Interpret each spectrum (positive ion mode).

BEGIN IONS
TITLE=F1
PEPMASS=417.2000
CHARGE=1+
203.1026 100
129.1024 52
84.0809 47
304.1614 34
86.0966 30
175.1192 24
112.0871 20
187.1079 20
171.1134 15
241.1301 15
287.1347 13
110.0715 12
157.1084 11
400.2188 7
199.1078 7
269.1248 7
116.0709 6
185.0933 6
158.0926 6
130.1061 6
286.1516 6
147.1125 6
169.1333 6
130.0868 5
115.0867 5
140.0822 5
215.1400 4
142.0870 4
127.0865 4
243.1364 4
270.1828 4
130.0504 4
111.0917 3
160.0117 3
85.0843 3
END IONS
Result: Small ions: 116.0709 C5H10NO2+, 115.0867 C5H11N2O+, 86.0966 C5H12N+, 84.0809 C5H10N+. Elutes at 0.5 min.

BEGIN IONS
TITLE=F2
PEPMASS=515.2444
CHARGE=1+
302.1342 100 C12H20N3O6+
155.0816 33 C7H11N2O2+
186.1237 16 C8H16N3O2+
127.0865 11 C6H11N2O+
244.1292 10 C10H18N3O4+
205.0822 10
129.1023 8 C6H13N2O+
301.1505 6
169.0972 4 C8H13N2O2+
141.1024 4
147.0767 4
84.0809 3
214.1189 3
148.0604 3
86.0965 3
END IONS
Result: C21H35N6O9+; most likely C21H34N6O9 as [M+H]+. No structure assigned. Class: Carboxylic acids and derivatives. A better scan would help confirm this. Elutes at 0.6 min.
Ranked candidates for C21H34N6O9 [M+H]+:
CC(C)C(NC(=O)C(N)CC(N)=O)C(=O)N1CCCC1C(=O)NCC(=O)NC(CCC(=O)O)C(=O)O (in silico), p=0.17
other, p=0.83

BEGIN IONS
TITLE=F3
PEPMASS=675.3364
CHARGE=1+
675.3317 100 precursor
332.1453 40
241.1298 35
185.0927 14 C8H13N2O3+
235.0924 13
112.0869 11 C5H10N3+
269.1245 10
157.0973 9 C7H13N2O2+
227.0666 8
86.0965 7 C5H12N+
658.3046 6 C27H44N7O12+ (NH3 lost)
546.2885 6 C22H40N7O9+ (C5H7NO3 lost)
274.1395 5
199.0716 5
286.1517 5
245.0761 4
157.1087 4 C6H13N4O+
285.1210 4
102.0550 3 C4H8NO2+
215.1389 3 C10H19N2O3+
199.1077 2 C9H15N2O3+
227.1033 2
140.0824 2 C6H10N3O+
226.1190 2 C10H16N3O3+
148.0606 2
483.2531 2
529.2643 2
169.0968 2 C8H13N2O2+
217.0820 2
259.0931 2
528.2734 2
141.1018 2 C7H13N2O+
197.1288 2 C10H17N2O2+
314.1363 2
84.0444 2 C4H6NO+
241.0840 2
END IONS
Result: C27H47N8O12+; most likely C27H46N8O12 as [M+H]+. No structure assigned. Class: Polypeptides. A better scan would help confirm this. Elutes at 0.6 min.
Ranked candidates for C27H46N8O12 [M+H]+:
CCC(C)C(NC(=O)C(CCC(=O)O)NC(=O)C(N)CCCNC(=N)N)C(=O)NC(CCC(=O)O)C(=O)NC(CCC(=O)O)C(=O)O (in silico), p=0.06
CC(C)CC(NC(=O)C(CCC(=O)O)NC(=O)C(N)CCCN=C(N)N)C(=O)NC(CCC(=O)O)C(=O)NC(CCC(=O)O)C(=O)O, p=0.06
other, p=0.88

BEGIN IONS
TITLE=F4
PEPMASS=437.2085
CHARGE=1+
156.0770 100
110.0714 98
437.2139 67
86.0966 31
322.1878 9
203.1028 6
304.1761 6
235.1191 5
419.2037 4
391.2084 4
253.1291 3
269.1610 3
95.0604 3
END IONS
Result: Small ions: 86.0966 C5H12N+. Formula candidates: C25H29N2O5+ (90% of fragment height). Elutes at 0.7 min.

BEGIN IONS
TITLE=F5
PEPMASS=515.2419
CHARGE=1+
302.1342 100 C12H20N3O6+
155.0817 32 C7H11N2O2+
244.1295 20 C10H18N3O4+
186.1239 15 C8H16N3O2+
127.0868 15 C6H11N2O+
301.1504 14
205.0826 9
147.0764 6 C5H11N2O3+
169.0972 4 C8H13N2O2+
86.0965 4
284.1245 4
141.1022 3
148.0604 3
101.0709 3
END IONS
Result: C21H35N6O9+; most likely C21H34N6O9 as [M+H]+. No structure assigned. A better scan would help confirm this. Elutes at 0.7 min.
Ranked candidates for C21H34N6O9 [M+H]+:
CC(C)C(NC(=O)C(N)CC(N)=O)C(=O)N1CCCC1C(=O)NCC(=O)NC(CCC(=O)O)C(=O)O (in silico), p=0.15
other, p=0.85

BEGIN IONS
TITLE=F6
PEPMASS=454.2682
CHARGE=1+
215.1394 100 C10H19N2O3+
129.1023 33 C6H13N2O+
454.2669 29 precursor
240.1347 13 C11H18N3O3+
180.0769 13 C8H10N3O2+
84.0809 8 C5H10N+
208.1083 4 C10H14N3O2+
169.1333 4 C9H17N2O+
337.1871 4 C16H25N4O4+ (C5H11NO2 lost)
222.1241 4
341.2192 4
254.1494 3
END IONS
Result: C21H36N5O6+; most likely C21H35N5O6 as [M+H]+. No structure assigned. Class: Polypeptides. A better scan would help confirm this. Elutes at 0.7 min.
Ranked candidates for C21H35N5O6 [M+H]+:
CC(C)C(NC(=O)C1CCCN1C(=O)C(CCCCN)NC(=O)C1CCC(=O)N1)C(=O)O (in silico), p=0.18
other, p=0.82

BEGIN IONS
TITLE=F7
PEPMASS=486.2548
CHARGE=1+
245.1134 100 C10H17N2O5+
86.0965 60 C5H12N+
129.1022 46 C6H13N2O+
229.1550 34 C11H21N2O3+
84.0809 27 C5H10N+
147.1128 21 C6H15N2O2+
131.1174 16 C6H15N2O+
260.1973 15 C12H26N3O3+
130.0863 15 C6H12NO2+
242.1506 10 C11H20N3O3+
371.2021 9
225.1237 8 C11H17N2O3+
84.0444 8 C4H6NO+
245.1380 4
225.1706 4 C11H21N4O+
349.2219 4
183.1491 4
226.1176 4
468.2214 3
159.0505 3
181.0975 3
148.0607 3
END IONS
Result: C21H36N5O8+; most likely C21H35N5O8 as [M+H]+. No structure assigned. Elutes at 0.7 min.
Ranked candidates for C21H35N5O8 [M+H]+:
CC(C)CC(N)C(=O)NC(CCC(N)=O)C(=O)N1CCCC1C(=O)NC(CCC(=O)O)C(=O)O (in silico), p=0.08
CCC(C)C(N)C(=O)NC(CCC(N)=O)C(=O)N1CCCC1C(=O)NC(CCC(=O)O)C(=O)O (in silico), p=0.04
other, p=0.88

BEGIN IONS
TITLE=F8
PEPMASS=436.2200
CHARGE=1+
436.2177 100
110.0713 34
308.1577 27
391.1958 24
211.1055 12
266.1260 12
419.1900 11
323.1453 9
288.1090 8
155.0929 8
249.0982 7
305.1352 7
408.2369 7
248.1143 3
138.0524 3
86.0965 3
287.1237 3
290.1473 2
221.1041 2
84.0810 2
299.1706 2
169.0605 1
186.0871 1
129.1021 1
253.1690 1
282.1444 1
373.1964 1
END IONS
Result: Losses from the precursor: CH3NO to 391.1958. Small ions: 86.0965 C5H12N+, 84.0810 C5H10N+. Elutes at 0.7 min.

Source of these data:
Organism or sample type: Bacillus subtilis
MS platform: Q Exactive
Study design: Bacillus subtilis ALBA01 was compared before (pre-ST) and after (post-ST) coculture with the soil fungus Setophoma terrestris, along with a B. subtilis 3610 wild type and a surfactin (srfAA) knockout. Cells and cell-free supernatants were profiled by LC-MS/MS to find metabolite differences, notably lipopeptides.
Medium: LB
Title: Bacilus subtilis fungus interaction II
Accession: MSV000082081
